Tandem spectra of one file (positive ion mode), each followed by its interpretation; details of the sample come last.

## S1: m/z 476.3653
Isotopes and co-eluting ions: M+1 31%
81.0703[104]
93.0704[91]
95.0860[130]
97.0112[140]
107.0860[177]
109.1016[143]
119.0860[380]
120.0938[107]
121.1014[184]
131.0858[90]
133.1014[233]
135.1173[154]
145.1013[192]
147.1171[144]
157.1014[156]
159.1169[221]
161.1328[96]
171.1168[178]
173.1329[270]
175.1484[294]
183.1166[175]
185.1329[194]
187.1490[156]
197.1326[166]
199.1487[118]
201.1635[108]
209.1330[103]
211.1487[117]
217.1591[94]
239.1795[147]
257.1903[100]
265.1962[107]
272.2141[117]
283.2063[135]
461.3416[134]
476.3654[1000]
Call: Small ions: 173.1329 C13H17+, 159.1169 C12H15+, 157.1014 C12H13+, 145.1013 C11H13+, 133.1014 C10H13+, 121.1014 C9H13+, 119.0860 C9H11+, 107.0860 C8H11+. No confident formula. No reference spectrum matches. Elutes at 5.1 min.

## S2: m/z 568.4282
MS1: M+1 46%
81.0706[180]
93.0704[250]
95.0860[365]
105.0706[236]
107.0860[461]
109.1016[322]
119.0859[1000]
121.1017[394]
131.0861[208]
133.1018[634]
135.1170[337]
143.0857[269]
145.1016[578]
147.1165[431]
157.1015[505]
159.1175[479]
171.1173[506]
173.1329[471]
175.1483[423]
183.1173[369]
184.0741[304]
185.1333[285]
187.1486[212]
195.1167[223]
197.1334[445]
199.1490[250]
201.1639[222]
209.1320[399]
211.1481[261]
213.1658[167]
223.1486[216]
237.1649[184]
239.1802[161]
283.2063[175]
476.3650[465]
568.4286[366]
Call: Small ions: 173.1329 C13H17+, 171.1173 C13H15+, 159.1175 C12H15+, 157.1015 C12H13+, 145.1016 C11H13+, 133.1018 C10H13+, 119.0859 C9H11+, 107.0860 C8H11+. No confident formula. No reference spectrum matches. Elutes at 5.2 min.

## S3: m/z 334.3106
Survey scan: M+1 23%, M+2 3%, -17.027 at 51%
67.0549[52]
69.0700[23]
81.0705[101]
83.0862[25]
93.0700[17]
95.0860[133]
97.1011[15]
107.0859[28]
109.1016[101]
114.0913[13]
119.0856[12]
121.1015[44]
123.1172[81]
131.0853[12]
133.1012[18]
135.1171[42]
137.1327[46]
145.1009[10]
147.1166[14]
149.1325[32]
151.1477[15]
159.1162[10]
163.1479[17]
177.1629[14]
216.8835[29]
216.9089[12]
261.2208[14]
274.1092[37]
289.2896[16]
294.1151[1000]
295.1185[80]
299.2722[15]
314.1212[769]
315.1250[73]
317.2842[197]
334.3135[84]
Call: Losses from the precursor: NH3 to 317.2842. Main product ions: 317.2842 C22H37O+, 109.1016 C8H13+, 95.0860 C7H11+. Best ion formula, uncertain: C22H40NO+. Some main peaks are unassigned, so the spectrum may be mixed. Elutes at 5.3 min.

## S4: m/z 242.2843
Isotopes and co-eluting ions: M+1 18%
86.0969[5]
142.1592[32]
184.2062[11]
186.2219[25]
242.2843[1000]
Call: Losses from the precursor: C4H8 to 186.2219. Peaks explained: 186.2219 C12H28N+, 142.1592 C9H20N+. [M]+ of C16H36N; best candidate, uncertain: Tetrabutylammonium, CCCC[N+](CCCC)(CCCC)CCCC. Confidence 0.63. Elutes at 5.3 min.
Possible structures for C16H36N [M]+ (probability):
Tetrabutylammonium, CCCC[N+](CCCC)(CCCC)CCCC 63%
something else 37%

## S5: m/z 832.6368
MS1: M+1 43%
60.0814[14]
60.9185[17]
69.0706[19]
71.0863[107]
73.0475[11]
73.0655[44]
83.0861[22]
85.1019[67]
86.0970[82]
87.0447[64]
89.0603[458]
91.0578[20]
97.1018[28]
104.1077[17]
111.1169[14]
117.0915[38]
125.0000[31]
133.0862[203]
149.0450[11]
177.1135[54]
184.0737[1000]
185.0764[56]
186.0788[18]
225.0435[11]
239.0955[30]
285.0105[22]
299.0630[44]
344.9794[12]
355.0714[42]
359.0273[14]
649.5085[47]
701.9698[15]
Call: Likely siloxane background ion. A better scan would help confirm this. Confidence 0.93. Elutes at 5.4 min.

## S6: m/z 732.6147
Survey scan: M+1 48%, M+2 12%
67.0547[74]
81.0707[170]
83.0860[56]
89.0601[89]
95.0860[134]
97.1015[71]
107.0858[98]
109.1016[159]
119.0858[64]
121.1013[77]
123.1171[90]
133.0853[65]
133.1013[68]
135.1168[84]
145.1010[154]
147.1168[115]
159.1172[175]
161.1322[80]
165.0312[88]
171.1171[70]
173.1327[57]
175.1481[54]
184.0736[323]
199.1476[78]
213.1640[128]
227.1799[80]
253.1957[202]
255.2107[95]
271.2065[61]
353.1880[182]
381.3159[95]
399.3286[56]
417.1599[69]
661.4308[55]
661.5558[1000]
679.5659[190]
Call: Small ions: 159.1172 C12H15+, 135.1168 C10H15+, 123.1171 C9H15+, 109.1016 C8H13+, 107.0858 C8H11+, 95.0860 C7H11+, 89.0601 C4H9O2+, 81.0707 C6H9+. No confident formula. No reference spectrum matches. Elutes at 5.4 min.

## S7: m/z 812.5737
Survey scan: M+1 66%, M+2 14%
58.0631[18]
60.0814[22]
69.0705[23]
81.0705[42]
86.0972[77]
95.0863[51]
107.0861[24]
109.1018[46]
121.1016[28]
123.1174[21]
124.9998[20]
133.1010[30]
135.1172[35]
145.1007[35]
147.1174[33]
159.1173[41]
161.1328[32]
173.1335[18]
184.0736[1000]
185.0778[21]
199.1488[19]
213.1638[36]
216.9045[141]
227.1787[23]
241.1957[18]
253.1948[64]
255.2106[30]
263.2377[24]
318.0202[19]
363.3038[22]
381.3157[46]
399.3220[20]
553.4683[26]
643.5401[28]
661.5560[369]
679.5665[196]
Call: Small ions: 95.0863 C7H11+, 86.0972 C5H12N+. No confident formula. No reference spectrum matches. Elutes at 5.4 min.

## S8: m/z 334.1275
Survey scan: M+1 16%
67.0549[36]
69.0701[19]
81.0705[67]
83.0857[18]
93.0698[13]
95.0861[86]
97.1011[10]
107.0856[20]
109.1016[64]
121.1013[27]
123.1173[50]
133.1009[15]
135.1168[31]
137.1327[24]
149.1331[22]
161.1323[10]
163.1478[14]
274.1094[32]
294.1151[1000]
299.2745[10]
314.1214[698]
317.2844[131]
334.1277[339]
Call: Losses from the precursor: HF to 314.1214. Small ions: 123.1173 C9H15+, 109.1016 C8H13+, 95.0861 C7H11+, 81.0705 C6H9+. No confident formula. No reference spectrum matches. Elutes at 5.4 min.

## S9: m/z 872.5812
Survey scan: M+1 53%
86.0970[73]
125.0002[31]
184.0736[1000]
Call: Main product ions: 184.0736 C5H15NO4P+, 86.0970 C5H12N+. Probably PC 42:9;O, C50H82NO9P, as [M+H]+. Confidence 0.88. Elutes at 5.4 min.

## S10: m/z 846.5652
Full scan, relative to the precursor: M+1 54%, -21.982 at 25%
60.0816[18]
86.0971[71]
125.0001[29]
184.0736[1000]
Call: Fragment formulas: 184.0736 C5H15NO4P+, 86.0971 C5H12N+. A weak lead: PC 40:7;O2, C48H82NO10P, [M+H-H2O]+. Confidence 0.66. Elutes at 5.4 min.

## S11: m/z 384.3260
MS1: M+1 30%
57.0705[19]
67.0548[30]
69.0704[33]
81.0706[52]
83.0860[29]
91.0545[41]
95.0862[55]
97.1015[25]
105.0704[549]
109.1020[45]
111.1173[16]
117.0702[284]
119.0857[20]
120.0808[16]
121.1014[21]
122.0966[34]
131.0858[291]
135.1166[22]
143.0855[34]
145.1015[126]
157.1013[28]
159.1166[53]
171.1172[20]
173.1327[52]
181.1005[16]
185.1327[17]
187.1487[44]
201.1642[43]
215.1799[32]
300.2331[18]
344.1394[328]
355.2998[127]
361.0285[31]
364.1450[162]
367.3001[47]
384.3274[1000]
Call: Fragment formulas: 355.2998 C25H39O+, 145.1015 C11H13+, 131.0858 C10H11+, 117.0702 C9H9+, 105.0704 C8H9+, 95.0862 C7H11+. Best ion formula, uncertain: C26H42NO+. Confidence 0.76. Elutes at 5.4 min.

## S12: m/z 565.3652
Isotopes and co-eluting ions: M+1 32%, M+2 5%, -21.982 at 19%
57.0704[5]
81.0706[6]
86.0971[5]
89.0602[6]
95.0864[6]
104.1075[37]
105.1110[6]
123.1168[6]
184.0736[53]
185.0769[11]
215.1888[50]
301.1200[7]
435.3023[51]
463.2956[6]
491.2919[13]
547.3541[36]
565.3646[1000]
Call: Tentative formulas, best first: C34H49N2O5+ (87% of fragment height). If C34H49N2O5+: fragment formulas: 547.3541 C34H47N2O4+, 491.2919 C30H39N2O4+, 435.3023 C28H39N2O2+, 301.1200 C16H17N2O4+, 104.1075 C5H14NO+, 81.0706 C6H9+. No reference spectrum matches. Elutes at 5.5 min.

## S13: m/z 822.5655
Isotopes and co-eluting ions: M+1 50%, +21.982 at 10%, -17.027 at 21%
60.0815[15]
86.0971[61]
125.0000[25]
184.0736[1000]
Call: Fragments: 184.0736 C5H15NO4P+, 86.0971 C5H12N+. C46H81NO9P+; most likely C46H80NO9P as [M+H]+. No structure assigned. Class: Glycerophospholipids. Confidence 0.90. Elutes at 5.5 min.

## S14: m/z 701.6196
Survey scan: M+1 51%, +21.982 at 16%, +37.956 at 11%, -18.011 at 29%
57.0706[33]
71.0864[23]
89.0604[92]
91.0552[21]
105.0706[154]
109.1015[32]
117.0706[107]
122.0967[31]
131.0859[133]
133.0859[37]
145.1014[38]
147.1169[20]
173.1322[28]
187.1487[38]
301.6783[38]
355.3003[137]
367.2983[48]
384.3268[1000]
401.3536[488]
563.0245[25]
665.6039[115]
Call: Assigned ions: 665.6039 C44H77N2O2+, 401.3536 C26H45N2O+, 384.3268 C26H42NO+, 355.3003 C25H39O+, 131.0859 C10H11+, 105.0706 C8H9+. Best ion formula, uncertain: C44H81N2O4+. Confidence 0.67. Elutes at 5.5 min.
Possible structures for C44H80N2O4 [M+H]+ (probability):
CCCCCCC(O)CCCCCCCCCCC(=O)NCc1cccc(CNC(=O)CCCCCCCCCCC(O)CCCCCC)c1 43%
something else 57%

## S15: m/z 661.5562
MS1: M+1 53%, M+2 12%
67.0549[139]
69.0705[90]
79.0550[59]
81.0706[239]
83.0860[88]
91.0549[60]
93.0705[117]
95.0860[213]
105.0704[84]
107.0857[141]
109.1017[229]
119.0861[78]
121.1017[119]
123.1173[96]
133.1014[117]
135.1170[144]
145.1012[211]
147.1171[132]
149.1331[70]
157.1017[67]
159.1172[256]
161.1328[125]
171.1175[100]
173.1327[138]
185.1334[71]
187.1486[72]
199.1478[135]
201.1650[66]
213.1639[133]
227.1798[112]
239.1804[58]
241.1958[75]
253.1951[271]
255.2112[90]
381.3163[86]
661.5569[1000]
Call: Small ions: 159.1172 C12H15+, 145.1012 C11H13+, 135.1170 C10H15+, 109.1017 C8H13+, 107.0857 C8H11+, 95.0860 C7H11+, 81.0706 C6H9+, 67.0549 C5H7+. No confident formula. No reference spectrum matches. Elutes at 5.6 min.

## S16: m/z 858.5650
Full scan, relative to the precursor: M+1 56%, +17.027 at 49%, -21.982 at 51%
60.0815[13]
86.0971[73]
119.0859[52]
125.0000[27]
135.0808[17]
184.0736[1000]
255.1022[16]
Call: Best ion formula, uncertain: C47H82NNaO9P+. Another ion of the same compound would help confirm this. Confidence 0.79. Elutes at 5.7 min.

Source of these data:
Organism or sample type: Danio rerio
MS platform: Thermo Q Exactive HF-X Orbitrap
Time: 4 weeks
Material: muscle
Genotype: wild type
Method: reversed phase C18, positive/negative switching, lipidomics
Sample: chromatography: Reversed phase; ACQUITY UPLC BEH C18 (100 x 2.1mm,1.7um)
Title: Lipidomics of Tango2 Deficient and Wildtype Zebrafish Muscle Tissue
